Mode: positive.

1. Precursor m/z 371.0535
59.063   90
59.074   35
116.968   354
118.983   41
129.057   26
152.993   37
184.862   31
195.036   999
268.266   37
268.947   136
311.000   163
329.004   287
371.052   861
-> Likely metal adduct ion. This scan alone may not settle the call. Eluted at 9.8 min.

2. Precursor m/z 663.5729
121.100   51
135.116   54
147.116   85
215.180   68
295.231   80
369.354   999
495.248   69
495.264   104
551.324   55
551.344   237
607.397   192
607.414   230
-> Likely formula C45H74O3 ([M+H]+, ion C45H75O3+). Likely class: Steroids and steroid derivatives. Eluted at 10.1 min.
Fragment ions: 135.116 C10H15+; 147.116 C11H15+; 215.180 C16H23+; 369.354 C27H45+

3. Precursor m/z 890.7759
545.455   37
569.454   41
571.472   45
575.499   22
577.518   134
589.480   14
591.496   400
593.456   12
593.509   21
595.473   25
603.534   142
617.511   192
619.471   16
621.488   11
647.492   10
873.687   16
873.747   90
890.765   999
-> Tentative composition C55H104NO7+. Eluted at 9.6 min.
Fragment ions: 545.455 C35H61O4+; 575.499 C37H67O4+; 577.518 C37H69O4+; 591.496 C37H67O5+; 593.509 C37H69O5+; 603.534 C39H71O4+; 617.511 C39H69O5+; 873.747 C55H101O7+ (NH3 lost)

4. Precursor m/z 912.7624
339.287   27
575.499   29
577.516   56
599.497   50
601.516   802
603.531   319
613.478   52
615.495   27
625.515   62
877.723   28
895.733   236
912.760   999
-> Tentative composition C57H102NO7+. Eluted at 9.9 min.
Fragment ions: 577.516 C37H69O4+; 601.516 C39H69O4+; 603.531 C39H71O4+; 613.478 C39H65O5+; 625.515 C41H69O4+; 895.733 C57H99O7+ (NH3 lost); 912.760 precursor

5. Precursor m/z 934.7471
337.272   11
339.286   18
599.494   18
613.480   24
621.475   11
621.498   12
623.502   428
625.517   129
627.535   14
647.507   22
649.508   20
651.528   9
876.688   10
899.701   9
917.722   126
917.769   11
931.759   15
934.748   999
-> Likely formula C59H96O7 ([M+NH4]+, ion C59H100NO7+). Likely class: Glycerolipids. Eluted at 9.6 min.
Fragment ions: 613.480 C39H65O5+; 623.502 C41H67O4+; 625.517 C41H69O4+; 647.507 C43H67O4+; 649.508 C39H69O7+; 917.722 C59H97O7+ (NH3 lost); 934.748 precursor

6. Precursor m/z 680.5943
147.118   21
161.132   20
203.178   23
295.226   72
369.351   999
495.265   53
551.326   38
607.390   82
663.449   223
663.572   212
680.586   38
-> [M+NH4]+ of C45H74O3; a weak lead is CCCc1oc(CCCCCCCCC(=O)OC2CCC3(C)C(=CCC4C3CCC3(C)C(C(C)CCCC(C)C)CCC43)C2)c(C)c1C or something close to it. Likely class: Steroids and steroid derivatives. Eluted at 10.1 min.
Fragment ions: 295.226 C18H31O3+; 369.351 C27H45+; 663.572 C45H75O3+ (NH3 lost)

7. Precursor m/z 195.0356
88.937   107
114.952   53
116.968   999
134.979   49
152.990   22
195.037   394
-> Likely inorganic or metal-containing ion. Eluted at 9.8 min.

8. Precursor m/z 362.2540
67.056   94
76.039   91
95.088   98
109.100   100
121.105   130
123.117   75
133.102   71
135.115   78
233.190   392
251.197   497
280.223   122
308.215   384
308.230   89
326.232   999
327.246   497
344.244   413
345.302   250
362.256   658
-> Tentative composition C18H36NO6+. This scan alone may not settle the call. Eluted at 9.8 min.

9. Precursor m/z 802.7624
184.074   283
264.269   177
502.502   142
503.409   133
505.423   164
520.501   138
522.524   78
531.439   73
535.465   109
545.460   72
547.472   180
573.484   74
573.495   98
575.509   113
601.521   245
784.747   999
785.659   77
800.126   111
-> Likely formula C52H99NO4 ([M+H]+, ion C52H100NO4+). This scan alone may not settle the call. Eluted at 9.7 min.
Fragment ions: 264.269 C18H34N+; 502.502 C34H64NO+; 505.423 C32H57O4+; 522.524 C34H68NO2+; 547.472 C35H63O4+; 575.509 C37H67O4+; 784.747 C52H98NO3+ (H2O lost)
Candidates for C52H99NO4 [M+H]+, with the chance of each: CCCCCCCCC=CCCCCCCCC(=O)OCC(NC(=O)CCCCCCCCCCCCCCC)C(O)C=CCCCCCCCCCCCCC: 0.37; CCCCCCCCC=CCCCCCCCC(=O)NC(COC(=O)CCCCCCCCCCCCCCC)C(O)C=CCCCCCCCCCCCCC: 0.12; not listed: 0.51

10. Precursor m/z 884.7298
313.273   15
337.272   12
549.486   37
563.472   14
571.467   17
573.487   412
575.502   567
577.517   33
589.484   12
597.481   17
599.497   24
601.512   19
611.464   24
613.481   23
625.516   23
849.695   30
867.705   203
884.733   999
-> Tentative composition C55H98NO7+. Eluted at 9.6 min.
Fragment ions: 549.486 C35H65O4+; 573.487 C37H65O4+; 575.502 C37H67O4+; 577.517 C37H69O4+; 611.464 C39H63O5+; 613.481 C39H65O5+; 625.516 C41H69O4+; 849.695 C55H93O6+ (H2O + NH3 lost); 867.705 C55H95O7+ (NH3 lost); 884.733 precursor

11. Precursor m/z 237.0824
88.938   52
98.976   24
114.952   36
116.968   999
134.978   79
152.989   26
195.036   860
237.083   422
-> Probably not a sample metabolite as such: calcium adduct ion, CaC8H21O3S+. Eluted at 9.6 min.

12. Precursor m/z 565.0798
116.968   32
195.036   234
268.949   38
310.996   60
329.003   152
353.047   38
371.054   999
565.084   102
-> Tentative formulas, best first: C27H22N2O8PS+ (score 0.10, explains 100%). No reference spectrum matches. Eluted at 9.7 min.

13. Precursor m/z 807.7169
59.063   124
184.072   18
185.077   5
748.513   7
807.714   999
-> Tentative composition C49H95N2O6+. Another ion of the same compound would help confirm this. Eluted at 9.8 min.

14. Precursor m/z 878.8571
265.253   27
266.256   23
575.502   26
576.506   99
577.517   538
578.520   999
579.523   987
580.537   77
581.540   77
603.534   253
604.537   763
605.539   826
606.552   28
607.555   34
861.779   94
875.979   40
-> Tentative composition C56H112NO5+. Some main peaks are unassigned, so the spectrum may be mixed. Eluted at 10.7 min.

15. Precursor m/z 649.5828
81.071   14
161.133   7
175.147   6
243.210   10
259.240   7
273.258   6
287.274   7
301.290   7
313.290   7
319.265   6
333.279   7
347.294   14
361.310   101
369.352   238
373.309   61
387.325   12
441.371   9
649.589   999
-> A weak lead: CE 18:2, C45H76O2, [M+H]+. Eluted at 10.8 min.
Fragment ions: 81.071 C6H9+; 243.210 C18H27+; 347.294 C23H39O2+; 361.310 C24H41O2+; 369.352 C27H45+; 373.309 C25H41O2+; 387.325 C26H43O2+; 649.589 precursor

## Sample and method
Sample origin: Homo sapiens
Clinical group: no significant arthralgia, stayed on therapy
Material: serum
Treatment: before aromatase inhibitor therapy
Method: positive mode
Time: baseline
Data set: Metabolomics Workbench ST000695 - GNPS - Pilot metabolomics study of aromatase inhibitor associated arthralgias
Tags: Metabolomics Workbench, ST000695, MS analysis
